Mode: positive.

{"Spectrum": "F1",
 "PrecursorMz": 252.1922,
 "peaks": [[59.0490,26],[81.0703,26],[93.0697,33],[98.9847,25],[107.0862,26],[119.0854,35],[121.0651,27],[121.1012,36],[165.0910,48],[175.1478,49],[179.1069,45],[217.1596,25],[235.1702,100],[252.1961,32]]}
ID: Ion formula probably C15H26NO2+. The call may need more than this one scan. Retention time: 353 s.
Peaks:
59.0490 C3H7O+
81.0703 C6H9+
93.0697 C7H9+
107.0862 C8H11+
119.0854 C9H11+
121.0651 C8H9O+
165.0910 C10H13O2+ (loss of C5H13N)
175.1478 C13H19+ (loss of C2H7NO2)
179.1069 C11H15O2+ (loss of C4H11N)
217.1596 C15H21O+ (loss of H2O + NH3)
235.1702 C15H23O2+ (loss of NH3)
252.1961 C15H26NO2+ (precursor)

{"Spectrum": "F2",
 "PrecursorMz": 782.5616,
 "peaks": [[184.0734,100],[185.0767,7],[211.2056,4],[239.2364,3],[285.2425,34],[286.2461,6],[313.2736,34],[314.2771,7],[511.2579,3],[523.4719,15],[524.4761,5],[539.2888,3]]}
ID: A weak lead: PC 36:4, C44H80NO8P, [M+H]+. Retention time: 948 s.
Peaks:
184.0734 C5H15NO4P+
285.2425 C17H33O3+
313.2736 C19H37O3+
523.4719 C33H63O4+

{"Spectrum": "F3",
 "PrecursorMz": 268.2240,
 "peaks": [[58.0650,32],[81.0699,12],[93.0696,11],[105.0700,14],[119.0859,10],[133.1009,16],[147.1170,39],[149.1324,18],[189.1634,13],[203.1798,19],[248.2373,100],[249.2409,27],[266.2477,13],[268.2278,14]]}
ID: Ion formula probably C14H31NNaO2+. Another ion of the same compound would help confirm this. Some main peaks are unassigned, so the spectrum may be mixed. Retention time: 393 s.

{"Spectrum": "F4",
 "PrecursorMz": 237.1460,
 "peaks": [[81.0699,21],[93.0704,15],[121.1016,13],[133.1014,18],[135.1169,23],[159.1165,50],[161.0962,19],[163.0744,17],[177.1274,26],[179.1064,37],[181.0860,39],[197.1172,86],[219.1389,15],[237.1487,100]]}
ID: Likely formula C14H20O3 ([M+H]+, ion C14H21O3+). Retention time: 392 s.
Peaks:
81.0699 C6H9+
93.0704 C7H9+
133.1014 C10H13+
135.1169 C10H15+
159.1165 C12H15+ (loss of C2H6O3)
161.0962 C11H13O+ (loss of C3H8O2)
163.0744 C10H11O2+ (loss of C4H10O)
177.1274 C12H17O+ (loss of C2H4O2)
179.1064 C11H15O2+ (loss of C3H6O)
181.0860 C10H13O3+ (loss of C4H8)
197.1172 C11H17O3+ (loss of C3H4)
219.1389 C14H19O2+ (loss of H2O)
237.1487 C14H21O3+ (precursor)

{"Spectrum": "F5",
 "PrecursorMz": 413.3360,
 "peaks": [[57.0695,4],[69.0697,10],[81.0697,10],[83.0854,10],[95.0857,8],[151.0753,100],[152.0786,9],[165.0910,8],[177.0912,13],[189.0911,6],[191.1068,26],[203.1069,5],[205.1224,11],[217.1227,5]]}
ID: Tentatively CC(C)=CCCC(C)CCCC(C)=CCCC1(C)CCc2cc(O)c(C)c(C)c2O1 or a related isomer (C28H44O2, [M+H]+). Retention time: 605 s.
Possible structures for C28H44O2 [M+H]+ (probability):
CC(C)=CCCC(C)CCCC(C)=CCCC1(C)CCc2cc(O)c(C)c(C)c2O1: 0.37
CC(=CCCC1(C)CCc2c(C)c(O)cc(C)c2O1)CCC=C(C)CCCC(C)C: 0.20
C=CC(C(C)CCC=C(C)CCCC(C)C)C1(C)CCc2c(C)c(O)cc(C)c2O1: 0.03
something else: 0.40
Peaks:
69.0697 C5H9+
81.0697 C6H9+
83.0854 C6H11+
95.0857 C7H11+
151.0753 C9H11O2+
165.0910 C10H13O2+
177.0912 C11H13O2+
189.0911 C12H13O2+
191.1068 C12H15O2+
203.1069 C13H15O2+
205.1224 C13H17O2+
217.1227 C14H17O2+

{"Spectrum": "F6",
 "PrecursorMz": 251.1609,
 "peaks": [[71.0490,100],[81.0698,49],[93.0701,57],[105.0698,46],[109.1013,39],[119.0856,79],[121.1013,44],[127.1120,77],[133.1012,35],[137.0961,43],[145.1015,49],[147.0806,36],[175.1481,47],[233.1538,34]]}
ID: Ion formula probably C15H23O3+. Retention time: 447 s.
Peaks:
71.0490 C4H7O+
81.0698 C6H9+
93.0701 C7H9+
105.0698 C8H9+
109.1013 C8H13+
119.0856 C9H11+
127.1120 C8H15O+
133.1012 C10H13+
137.0961 C9H13O+
145.1015 C11H13+
147.0806 C10H11O+
175.1481 C13H19+ (loss of C2H4O3)
233.1538 C15H21O2+ (loss of H2O)

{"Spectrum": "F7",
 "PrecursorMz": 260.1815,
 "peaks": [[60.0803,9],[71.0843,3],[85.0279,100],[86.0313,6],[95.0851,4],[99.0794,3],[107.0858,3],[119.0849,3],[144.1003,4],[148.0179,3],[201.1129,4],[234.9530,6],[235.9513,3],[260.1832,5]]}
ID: Ion formula probably C13H26NO4+. Retention time: 315 s.
Peaks:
60.0803 C3H10N+
85.0279 C4H5O2+
260.1832 C13H26NO4+ (precursor)

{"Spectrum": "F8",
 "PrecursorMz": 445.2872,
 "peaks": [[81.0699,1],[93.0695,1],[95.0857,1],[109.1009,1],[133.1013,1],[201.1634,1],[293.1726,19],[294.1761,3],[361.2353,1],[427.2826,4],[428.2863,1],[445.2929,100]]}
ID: Likely formula C25H42O5 ([M+Na]+, ion C25H42NaO5+). A better scan would help confirm this. Retention time: 551 s.
Peaks:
81.0699 C6H9+
293.1726 C15H26NaO4+
361.2353 C20H34NaO4+ (loss of C5H8O)
427.2826 C25H40NaO4+ (loss of H2O)
445.2929 C25H42NaO5+ (precursor)

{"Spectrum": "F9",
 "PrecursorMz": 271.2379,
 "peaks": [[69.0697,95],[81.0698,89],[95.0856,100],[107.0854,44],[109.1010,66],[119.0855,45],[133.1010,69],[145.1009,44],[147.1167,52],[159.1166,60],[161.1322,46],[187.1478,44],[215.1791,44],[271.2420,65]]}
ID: Ion formula probably C20H31+. Retention time: 585 s.
Peaks:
69.0697 C5H9+
81.0698 C6H9+
95.0856 C7H11+
107.0854 C8H11+
109.1010 C8H13+
119.0855 C9H11+
133.1010 C10H13+
145.1009 C11H13+
147.1167 C11H15+
159.1166 C12H15+
161.1322 C12H17+
187.1478 C14H19+ (loss of C6H12)
215.1791 C16H23+ (loss of C4H8)
271.2420 C20H31+ (precursor)

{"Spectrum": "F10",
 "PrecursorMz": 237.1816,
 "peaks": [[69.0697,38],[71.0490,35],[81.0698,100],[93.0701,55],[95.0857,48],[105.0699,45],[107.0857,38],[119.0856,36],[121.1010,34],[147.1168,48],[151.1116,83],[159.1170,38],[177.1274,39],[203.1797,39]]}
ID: Ion formula probably C15H25O2+. Retention time: 566 s.
Peaks:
69.0697 C5H9+
71.0490 C4H7O+
81.0698 C6H9+
93.0701 C7H9+
95.0857 C7H11+
105.0699 C8H9+
107.0857 C8H11+
119.0856 C9H11+
147.1168 C11H15+ (loss of C4H10O2)
151.1116 C10H15O+ (loss of C5H10O)
159.1170 C12H15+ (loss of C3H10O2)
177.1274 C12H17O+ (loss of C3H8O)

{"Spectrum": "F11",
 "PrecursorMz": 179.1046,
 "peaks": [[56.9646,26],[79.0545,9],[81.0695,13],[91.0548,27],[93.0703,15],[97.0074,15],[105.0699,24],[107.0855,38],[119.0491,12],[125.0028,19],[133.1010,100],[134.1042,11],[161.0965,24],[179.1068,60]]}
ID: Ion formula probably C11H15O2+. Retention time: 341 s.
Possible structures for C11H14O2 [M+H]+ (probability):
CC12CCC(=O)C=C1CCCC2=O: 0.23
C=C1CC2(CC3CCC2C3)OC1=O: 0.06
something else: 0.71
Peaks:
79.0545 C6H7+
81.0695 C6H9+ (loss of C5H6O2)
91.0548 C7H7+ (loss of C4H8O2)
93.0703 C7H9+ (loss of C4H6O2)
105.0699 C8H9+ (loss of C3H6O2)
107.0855 C8H11+ (loss of C3H4O2)
119.0491 C8H7O+ (loss of C3H8O)
133.1010 C10H13+ (loss of CH2O2)
161.0965 C11H13O+ (loss of H2O)
179.1068 C11H15O2+ (precursor)

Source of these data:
Organism or sample type: Taonia atomaria
Acquired on: LCMS q-TOF
Run details: material: thallus surface; extract: methanol surface dip (5 s)
Study: Taonia atomaria intrathallE project LCMS pos
